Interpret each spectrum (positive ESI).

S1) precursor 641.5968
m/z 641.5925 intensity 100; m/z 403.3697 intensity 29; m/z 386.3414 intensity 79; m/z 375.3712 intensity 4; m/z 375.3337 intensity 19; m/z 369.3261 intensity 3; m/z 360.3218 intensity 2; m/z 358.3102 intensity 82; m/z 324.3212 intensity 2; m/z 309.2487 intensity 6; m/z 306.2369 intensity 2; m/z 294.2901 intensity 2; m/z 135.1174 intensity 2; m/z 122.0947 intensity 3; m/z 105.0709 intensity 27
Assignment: C42H77N2O2+; most likely C42H76N2O2 as [M+H]+. No structure assigned. (p = 0.88). Retention time: 11.8 min.
Candidates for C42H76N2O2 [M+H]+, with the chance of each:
- 0.21 CCCCCCCCCCCCCCCCCC(=O)NCc1cccc(CNC(=O)CCCCCCCCCCCCCCC)c1 (in silico)
- 0.79 other
Assigned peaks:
- 641.5925 precursor
- 403.3697 C26H47N2O+
- 386.3414 C26H44NO+
- 375.3712 C25H47N2+
- 375.3337 C24H43N2O+
- 358.3102 C24H40NO+
- 105.0709 C8H9+

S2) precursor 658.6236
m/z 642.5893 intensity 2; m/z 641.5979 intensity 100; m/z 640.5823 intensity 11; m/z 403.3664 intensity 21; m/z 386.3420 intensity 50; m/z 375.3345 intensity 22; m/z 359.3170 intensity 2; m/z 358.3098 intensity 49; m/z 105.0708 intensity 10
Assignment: Best ion formula, uncertain: C42H80N3O2+. (p = 0.65). Retention time: 11.8 min.
Candidates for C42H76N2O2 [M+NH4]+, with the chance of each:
- 0.20 CCCCCCCCCCCCCCCCCC(=O)NCc1cccc(CNC(=O)CCCCCCCCCCCCCCC)c1 (in silico)
- 0.80 other
Assigned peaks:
- 641.5979 C42H77N2O2+ (NH3 lost)
- 403.3664 C26H47N2O+
- 386.3420 C26H44NO+
- 375.3345 C24H43N2O+
- 358.3098 C24H40NO+
- 105.0708 C8H9+

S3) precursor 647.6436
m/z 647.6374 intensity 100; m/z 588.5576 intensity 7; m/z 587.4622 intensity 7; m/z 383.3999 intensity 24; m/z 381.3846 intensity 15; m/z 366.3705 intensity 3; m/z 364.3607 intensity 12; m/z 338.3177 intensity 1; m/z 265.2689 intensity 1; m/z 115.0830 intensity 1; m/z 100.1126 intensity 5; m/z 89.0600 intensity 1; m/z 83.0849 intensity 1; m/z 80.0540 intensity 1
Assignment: Ranked ion formulas (unconfirmed): C42H83N2O2+ 0.62. Top candidate: [M+H]+ of C42H82N2O2. Assuming C42H83N2O2+: fragments: 383.3999 C24H51N2O+, 381.3846 C24H49N2O+, 366.3705 C24H48NO+, 364.3607 C24H46NO+, 100.1126 C6H14N+. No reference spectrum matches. Retention time: 11.8 min.

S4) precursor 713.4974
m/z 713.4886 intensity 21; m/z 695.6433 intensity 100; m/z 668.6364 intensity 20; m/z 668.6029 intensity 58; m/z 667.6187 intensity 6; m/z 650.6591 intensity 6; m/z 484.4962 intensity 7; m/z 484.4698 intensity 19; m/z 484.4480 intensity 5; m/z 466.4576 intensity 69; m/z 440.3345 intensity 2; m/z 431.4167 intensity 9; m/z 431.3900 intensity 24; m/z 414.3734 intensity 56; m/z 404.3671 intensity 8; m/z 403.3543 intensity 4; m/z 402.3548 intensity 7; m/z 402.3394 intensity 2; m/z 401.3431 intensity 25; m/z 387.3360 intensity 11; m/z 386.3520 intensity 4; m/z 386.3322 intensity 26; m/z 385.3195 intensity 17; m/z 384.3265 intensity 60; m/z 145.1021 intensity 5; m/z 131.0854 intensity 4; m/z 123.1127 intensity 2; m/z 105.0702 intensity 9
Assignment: Small ions: 145.1021 C11H13+, 105.0702 C8H9+. No confident formula. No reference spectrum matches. Retention time: 11.8 min.

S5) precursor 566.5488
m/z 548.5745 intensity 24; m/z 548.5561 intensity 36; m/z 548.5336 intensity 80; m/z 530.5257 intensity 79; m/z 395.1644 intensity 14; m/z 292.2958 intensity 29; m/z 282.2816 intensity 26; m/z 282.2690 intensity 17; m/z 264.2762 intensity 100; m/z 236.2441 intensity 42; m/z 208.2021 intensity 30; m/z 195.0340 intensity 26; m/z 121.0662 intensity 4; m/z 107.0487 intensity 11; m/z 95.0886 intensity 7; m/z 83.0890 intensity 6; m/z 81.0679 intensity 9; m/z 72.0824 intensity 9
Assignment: The ion is C36H72NO3+. Retention time: 11.9 min.

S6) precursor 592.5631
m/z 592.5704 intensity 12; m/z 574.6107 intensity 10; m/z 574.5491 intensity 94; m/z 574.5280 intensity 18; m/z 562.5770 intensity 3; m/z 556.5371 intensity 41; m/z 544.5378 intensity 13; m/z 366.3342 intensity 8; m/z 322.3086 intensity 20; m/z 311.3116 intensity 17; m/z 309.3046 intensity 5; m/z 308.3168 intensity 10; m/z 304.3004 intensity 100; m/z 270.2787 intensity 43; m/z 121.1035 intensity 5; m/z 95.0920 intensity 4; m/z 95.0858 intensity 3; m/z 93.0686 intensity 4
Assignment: Tentatively the lipid Cer 38:2;O2 (C38H73NO3, [M+H]+). This scan alone may not settle the call. (p = 0.69). Retention time: 11.9 min.
Assigned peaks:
- 592.5704 precursor
- 366.3342 C23H44NO2+
- 322.3086 C21H40NO+
- 304.3004 C21H38N+
- 270.2787 C17H36NO+
- 93.0686 C7H9+

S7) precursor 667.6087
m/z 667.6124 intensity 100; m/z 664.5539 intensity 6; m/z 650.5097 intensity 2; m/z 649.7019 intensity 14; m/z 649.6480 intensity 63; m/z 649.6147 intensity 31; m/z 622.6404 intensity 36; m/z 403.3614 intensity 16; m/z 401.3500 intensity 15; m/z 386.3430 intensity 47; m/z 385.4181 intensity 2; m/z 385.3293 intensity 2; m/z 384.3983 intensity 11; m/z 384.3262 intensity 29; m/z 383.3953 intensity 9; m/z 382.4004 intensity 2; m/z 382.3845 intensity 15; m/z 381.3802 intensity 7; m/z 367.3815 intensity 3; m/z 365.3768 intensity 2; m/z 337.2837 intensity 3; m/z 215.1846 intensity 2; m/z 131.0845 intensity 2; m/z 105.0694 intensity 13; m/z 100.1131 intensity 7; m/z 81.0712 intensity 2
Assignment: Best ion formula, uncertain: C44H79N2O2+. This ion alone may not settle the call. Retention time: 11.9 min.

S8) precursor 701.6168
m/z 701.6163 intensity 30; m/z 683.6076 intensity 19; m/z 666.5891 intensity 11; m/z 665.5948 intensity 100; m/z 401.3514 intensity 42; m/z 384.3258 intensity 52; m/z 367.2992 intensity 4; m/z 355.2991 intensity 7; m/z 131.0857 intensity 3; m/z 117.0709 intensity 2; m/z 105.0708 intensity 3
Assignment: [M+H]+ of C44H80N2O4; a weak lead is CCCCCCC(O)CCCCCCCCCCC(=O)NCc1cccc(CNC(=O)CCCCCCCCCCC(O)CCCCCC)c1 or something close to it. (p = 0.55). Retention time: 11.9 min.
Candidates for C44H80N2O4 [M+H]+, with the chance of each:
- 0.55 CCCCCCC(O)CCCCCCCCCCC(=O)NCc1cccc(CNC(=O)CCCCCCCCCCC(O)CCCCCC)c1
- 0.05 CCCCCCC(O)CCCCCCCCCCC(=O)NCc1ccc(CNC(=O)CCCCCCCCCCC(O)CCCCCC)cc1
- 0.40 other
Assigned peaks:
- 701.6163 precursor
- 683.6076 C44H79N2O3+ (H2O lost)
- 666.5891 C44H76NO3+ (H2O + NH3 lost)
- 665.5948 C44H77N2O2+ (2 H2O lost)
- 401.3514 C26H45N2O+
- 384.3258 C26H42NO+

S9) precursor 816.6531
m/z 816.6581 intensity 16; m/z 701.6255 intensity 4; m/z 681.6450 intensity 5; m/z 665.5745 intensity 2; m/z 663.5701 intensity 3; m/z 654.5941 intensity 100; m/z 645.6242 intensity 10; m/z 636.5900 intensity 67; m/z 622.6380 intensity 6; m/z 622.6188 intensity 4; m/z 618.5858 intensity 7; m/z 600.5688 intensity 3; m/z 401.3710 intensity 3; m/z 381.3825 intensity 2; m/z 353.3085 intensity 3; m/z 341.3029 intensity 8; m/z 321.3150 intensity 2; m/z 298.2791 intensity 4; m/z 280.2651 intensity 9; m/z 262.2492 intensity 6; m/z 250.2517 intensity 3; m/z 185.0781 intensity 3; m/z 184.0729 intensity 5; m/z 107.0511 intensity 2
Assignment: Tentatively the lipid HexCer 40:1;O4 (C46H89NO10, [M+H]+). (p = 0.61). Retention time: 11.9 min.
Assigned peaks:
- 816.6581 precursor
- 701.6255 C42H85O7+
- 681.6450 C43H85O5+
- 645.6242 C43H81O3+
- 636.5900 C40H78NO4+
- 618.5858 C40H76NO3+
- 341.3029 C21H41O3+
- 280.2651 C18H34NO+

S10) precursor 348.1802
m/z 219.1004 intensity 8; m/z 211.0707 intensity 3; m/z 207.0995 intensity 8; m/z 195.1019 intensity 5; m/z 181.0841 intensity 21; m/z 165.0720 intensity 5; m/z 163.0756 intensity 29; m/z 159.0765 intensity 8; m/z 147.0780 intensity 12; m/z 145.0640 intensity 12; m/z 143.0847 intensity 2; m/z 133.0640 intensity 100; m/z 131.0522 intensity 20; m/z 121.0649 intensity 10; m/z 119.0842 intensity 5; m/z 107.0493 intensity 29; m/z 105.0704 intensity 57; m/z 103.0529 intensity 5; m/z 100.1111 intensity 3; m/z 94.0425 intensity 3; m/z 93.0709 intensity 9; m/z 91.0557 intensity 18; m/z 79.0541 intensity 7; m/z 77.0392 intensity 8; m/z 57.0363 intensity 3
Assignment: C19H26NO5+; most likely C19H22O5 as [M+NH4]+. No structure assigned. (p = 0.74). Retention time: 11.9 min.
Candidates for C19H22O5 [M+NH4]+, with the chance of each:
- 0.14 OCC(O)COc1ccc(Cc2ccc(OCC3CO3)cc2)cc1
- 0.06 OCC(O)COc1ccccc1Cc1ccccc1OCC1CO1
- 0.05 OCC(O)COc1ccccc1Cc1ccc(OCC2CO2)cc1
- 0.75 other
Assigned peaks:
- 219.1004 C13H15O3+
- 195.1019 C11H15O3+
- 163.0756 C10H11O2+
- 145.0640 C10H9O+
- 133.0640 C9H9O+
- 121.0649 C8H9O+
- 119.0842 C9H11+
- 107.0493 C7H7O+
- 105.0704 C8H9+
- 103.0529 C8H7+
- 93.0709 C7H9+
- 91.0557 C7H7+
- 79.0541 C6H7+
- 77.0392 C6H5+

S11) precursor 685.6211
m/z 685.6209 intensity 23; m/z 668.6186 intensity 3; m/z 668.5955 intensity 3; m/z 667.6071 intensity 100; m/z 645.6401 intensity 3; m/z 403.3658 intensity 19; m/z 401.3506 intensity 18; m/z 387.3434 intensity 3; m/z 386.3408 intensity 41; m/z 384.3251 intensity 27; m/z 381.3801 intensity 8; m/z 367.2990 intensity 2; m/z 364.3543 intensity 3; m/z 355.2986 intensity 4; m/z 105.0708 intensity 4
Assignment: C44H81N2O3+; most likely C44H80N2O3 as [M+H]+. No structure assigned. (p = 0.88). Retention time: 11.9 min.
Candidates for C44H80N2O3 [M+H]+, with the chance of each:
- 0.23 CCCCCCCCCCCCCCCCCC(=O)NCc1cccc(CNC(=O)CCCCCCCCCCC(O)CCCCCC)c1
- 0.03 CCCCCCCCCCCCCCCCCC(=O)NCc1cccc(CNC(=O)CCCCCCCCCCCCCCCCCO)c1 (in silico)
- 0.74 other
Assigned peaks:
- 685.6209 precursor
- 403.3658 C26H47N2O+
- 401.3506 C26H45N2O+
- 386.3408 C26H44NO+
- 384.3251 C26H42NO+
- 105.0708 C8H9+

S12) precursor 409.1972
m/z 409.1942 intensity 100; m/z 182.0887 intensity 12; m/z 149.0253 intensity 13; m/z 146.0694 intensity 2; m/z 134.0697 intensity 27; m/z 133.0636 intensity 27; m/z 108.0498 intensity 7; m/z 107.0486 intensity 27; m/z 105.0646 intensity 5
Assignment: Small ions: 105.0646 C3H9N2O2+. Ranked ion formulas (unconfirmed): C20H29N2O7+ 0.24. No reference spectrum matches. Retention time: 12.0 min.

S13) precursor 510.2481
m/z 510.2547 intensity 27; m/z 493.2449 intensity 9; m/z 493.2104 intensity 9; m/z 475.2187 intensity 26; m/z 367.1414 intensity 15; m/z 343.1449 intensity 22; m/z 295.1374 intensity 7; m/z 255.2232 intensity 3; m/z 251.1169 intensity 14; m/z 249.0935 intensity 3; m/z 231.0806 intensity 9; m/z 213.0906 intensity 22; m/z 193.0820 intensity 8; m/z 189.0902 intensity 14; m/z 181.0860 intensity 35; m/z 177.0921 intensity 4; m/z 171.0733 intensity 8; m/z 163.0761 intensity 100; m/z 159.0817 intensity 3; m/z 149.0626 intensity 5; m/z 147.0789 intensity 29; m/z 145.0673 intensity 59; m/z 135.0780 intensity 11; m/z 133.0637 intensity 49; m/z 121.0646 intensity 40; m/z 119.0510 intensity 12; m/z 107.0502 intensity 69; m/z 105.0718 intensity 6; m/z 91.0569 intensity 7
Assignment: Best ion formula, uncertain: C29H36NO7+. (p = 0.51). Retention time: 12.0 min.
Assigned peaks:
- 510.2547 precursor
- 231.0806 C17H11O+
- 213.0906 C14H13O2+
- 189.0902 C12H13O2+
- 181.0860 C10H13O3+
- 177.0921 C11H13O2+
- 163.0761 C10H11O2+
- 133.0637 C9H9O+
- 121.0646 C8H9O+
- 107.0502 C7H7O+

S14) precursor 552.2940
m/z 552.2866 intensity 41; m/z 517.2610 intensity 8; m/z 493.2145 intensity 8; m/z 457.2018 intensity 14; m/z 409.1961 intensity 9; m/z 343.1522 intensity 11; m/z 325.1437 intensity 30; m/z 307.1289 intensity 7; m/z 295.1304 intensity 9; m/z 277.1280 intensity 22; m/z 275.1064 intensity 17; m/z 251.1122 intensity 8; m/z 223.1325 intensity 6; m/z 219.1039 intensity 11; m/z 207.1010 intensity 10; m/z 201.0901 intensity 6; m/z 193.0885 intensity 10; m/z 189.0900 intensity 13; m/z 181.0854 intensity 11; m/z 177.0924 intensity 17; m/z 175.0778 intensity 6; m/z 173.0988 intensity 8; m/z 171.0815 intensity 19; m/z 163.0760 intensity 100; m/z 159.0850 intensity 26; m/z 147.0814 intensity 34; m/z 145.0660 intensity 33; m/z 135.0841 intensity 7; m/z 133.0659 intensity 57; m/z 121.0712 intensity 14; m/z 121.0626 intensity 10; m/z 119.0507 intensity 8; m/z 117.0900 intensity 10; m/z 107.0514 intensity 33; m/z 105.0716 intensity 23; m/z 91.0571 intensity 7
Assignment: Best ion formula, uncertain: C32H42NO7+. This scan alone may not settle the call. (p = 0.76). Retention time: 12.0 min.
Assigned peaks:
- 517.2610 C32H37O6+ (H2O + NH3 lost)
- 457.2018 C29H29O5+ (C3H13NO2 lost)
- 343.1522 C20H23O5+
- 325.1437 C20H21O4+
- 295.1304 C19H19O3+
- 277.1280 C12H21O7+
- 275.1064 C19H15O2+
- 251.1122 C10H19O7+
- 223.1325 C13H19O3+
- 207.1010 C12H15O3+
- 201.0901 C13H13O2+
- 189.0900 C12H13O2+
- 181.0854 C10H13O3+
- 177.0924 C11H13O2+
- 171.0815 C12H11O+
- 163.0760 C10H11O2+
- 147.0814 C10H11O+
- 145.0660 C10H9O+
- 133.0659 C9H9O+
- 119.0507 C8H7O+
- 117.0900 C6H13O2+

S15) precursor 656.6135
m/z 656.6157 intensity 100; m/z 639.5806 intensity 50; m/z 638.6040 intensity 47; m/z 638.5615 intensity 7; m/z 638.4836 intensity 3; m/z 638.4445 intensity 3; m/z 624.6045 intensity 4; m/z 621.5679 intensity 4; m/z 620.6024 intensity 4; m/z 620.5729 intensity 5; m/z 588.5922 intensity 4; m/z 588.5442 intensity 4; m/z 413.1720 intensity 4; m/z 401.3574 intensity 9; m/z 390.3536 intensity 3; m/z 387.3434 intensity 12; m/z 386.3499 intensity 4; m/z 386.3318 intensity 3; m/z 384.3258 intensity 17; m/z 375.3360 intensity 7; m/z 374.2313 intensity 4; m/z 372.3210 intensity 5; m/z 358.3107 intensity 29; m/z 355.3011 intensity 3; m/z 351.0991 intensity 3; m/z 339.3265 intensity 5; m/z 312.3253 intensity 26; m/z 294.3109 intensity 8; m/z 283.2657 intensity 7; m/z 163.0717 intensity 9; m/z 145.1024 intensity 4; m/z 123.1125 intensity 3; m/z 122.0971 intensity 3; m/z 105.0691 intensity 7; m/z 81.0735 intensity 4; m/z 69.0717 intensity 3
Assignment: Best ion formula, uncertain: C40H82NO5+. This scan alone may not settle the call. (p = 0.72). Retention time: 12.1 min.
Assigned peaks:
- 656.6157 precursor
- 638.6040 C40H80NO4+ (H2O lost)
- 620.6024 C40H78NO3+ (2 H2O lost)
- 387.3434 C23H47O4+
- 358.3107 C24H40NO+
- 355.3011 C25H39O+
- 339.3265 C22H43O2+
- 312.3253 C20H42NO+
- 283.2657 C18H35O2+
- 145.1024 C11H13+
- 122.0971 C8H12N+
- 105.0691 C8H9+

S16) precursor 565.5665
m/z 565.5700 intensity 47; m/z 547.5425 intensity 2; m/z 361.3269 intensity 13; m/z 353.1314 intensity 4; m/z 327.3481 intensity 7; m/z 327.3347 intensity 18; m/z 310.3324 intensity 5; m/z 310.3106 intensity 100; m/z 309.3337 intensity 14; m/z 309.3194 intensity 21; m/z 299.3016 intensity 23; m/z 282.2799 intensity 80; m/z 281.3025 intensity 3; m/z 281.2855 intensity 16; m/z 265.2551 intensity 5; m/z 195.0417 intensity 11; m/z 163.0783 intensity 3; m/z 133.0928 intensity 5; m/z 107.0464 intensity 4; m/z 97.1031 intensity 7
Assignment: Ranked ion formulas (unconfirmed): C36H73N2O2+ 0.34. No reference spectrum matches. Retention time: 12.2 min.

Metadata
Source given for the study: unidentified soil organisms
Instrument: TripleTOF 5600
Material: soil
Method: positive mode, TripleTOF 5600
Data set: Nitrogen deposition soil samples
